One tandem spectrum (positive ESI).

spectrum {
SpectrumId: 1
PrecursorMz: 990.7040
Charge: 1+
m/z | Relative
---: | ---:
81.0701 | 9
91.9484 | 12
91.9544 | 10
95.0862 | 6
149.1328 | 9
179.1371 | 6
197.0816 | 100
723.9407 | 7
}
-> Fragments with one fitting formula: 149.1328 C11H17+, 95.0862 C7H11+, 81.0701 C6H9+. Elutes at 782 s. Collision energy 27.5.

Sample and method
Organism: Mus musculus
MS platform: Thermo Q Exactive Orbitrap
Treatment: dimethyl fumarate
Material: blood plasma
Medium: control diet
Run details: diet: ctrl; chromatography: Reversed phase; Thermo Acclaim C30 (150 x 2.1mm,3um)
Title: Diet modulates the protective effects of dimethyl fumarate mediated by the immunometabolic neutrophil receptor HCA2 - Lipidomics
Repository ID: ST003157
